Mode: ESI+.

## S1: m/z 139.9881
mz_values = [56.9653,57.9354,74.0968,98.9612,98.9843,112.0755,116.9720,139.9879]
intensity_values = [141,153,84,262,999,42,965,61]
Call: Likely inorganic or metal-containing ion. Estimated probability 0.80. Retention time: 473 s.

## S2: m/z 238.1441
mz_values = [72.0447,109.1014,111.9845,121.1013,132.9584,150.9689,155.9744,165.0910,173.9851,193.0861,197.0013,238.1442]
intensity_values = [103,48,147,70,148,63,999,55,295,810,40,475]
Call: Likely formula C13H19NO3 ([M+H]+, ion C13H20NO3+). Some main peaks are unassigned, so the spectrum may be mixed. Retention time: 477 s.

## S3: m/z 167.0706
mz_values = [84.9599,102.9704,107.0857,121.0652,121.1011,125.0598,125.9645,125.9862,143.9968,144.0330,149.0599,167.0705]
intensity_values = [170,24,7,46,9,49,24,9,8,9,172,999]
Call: Peaks explained: 149.0599 C9H9O2+, 125.0598 C7H9O2+. [M+H]+ of C9H10O3, probably Paeonol, COc1ccc(C(C)=O)c(O)c1. Class: Organooxygen compounds. Estimated probability 0.81. Retention time: 464 s.
Candidates for C9H10O3 [M+H]+, with the chance of each: Paeonol, COc1ccc(C(C)=O)c(O)c1 0.81; 2'-Hydroxy-5'-methoxyacetophenone, COc1ccc(O)c(C(C)=O)c1 0.05; COc1cccc(O)c1C(C)=O 0.03; not listed 0.11

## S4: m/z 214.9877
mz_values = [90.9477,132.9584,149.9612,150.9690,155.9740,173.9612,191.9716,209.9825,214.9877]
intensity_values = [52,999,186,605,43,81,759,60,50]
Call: Likely inorganic or metal-containing ion. Estimated probability 0.80. Retention time: 474 s.

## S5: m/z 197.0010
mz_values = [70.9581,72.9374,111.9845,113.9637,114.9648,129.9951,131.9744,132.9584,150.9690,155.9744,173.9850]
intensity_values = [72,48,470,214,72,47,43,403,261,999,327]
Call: Likely inorganic or metal-containing ion. Estimated probability 0.80. Retention time: 478 s.

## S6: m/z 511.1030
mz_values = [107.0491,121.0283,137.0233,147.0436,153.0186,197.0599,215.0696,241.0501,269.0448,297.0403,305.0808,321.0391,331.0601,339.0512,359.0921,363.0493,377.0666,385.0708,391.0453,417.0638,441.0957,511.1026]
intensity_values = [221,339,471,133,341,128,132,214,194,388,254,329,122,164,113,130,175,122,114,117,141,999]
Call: Likely formula C29H18O9 ([M+H]+, ion C29H19O9+). Estimated probability 0.78. Retention time: 480 s.

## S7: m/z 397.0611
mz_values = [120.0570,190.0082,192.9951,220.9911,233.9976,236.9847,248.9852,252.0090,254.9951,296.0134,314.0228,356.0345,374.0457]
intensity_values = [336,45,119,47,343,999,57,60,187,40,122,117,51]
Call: Tentative formulas, best first: C18H13N4O5S+ (score 0.15, explains 81%). Retention time: 470 s.

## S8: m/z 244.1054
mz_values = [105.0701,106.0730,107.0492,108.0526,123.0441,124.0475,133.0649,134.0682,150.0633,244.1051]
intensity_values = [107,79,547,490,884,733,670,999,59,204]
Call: Ion formula C15H15O3+; adduct and structure open. What was isolated is the M+1 isotope of that ion. Retention time: 472 s.

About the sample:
Species: Sutterella wadsworthensis
Acquired on: Q Exactive
Study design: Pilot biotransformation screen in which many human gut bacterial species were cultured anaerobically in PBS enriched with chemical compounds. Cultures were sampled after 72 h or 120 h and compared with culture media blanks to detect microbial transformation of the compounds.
This injection: material: bacterial culture; method: reverse phase C18, positive mode, Q Exactive; extract: methanol-water 1:1; time: 72 h; medium: PBS 1x enriched with chemical compounds; setting: anaerobic
Study: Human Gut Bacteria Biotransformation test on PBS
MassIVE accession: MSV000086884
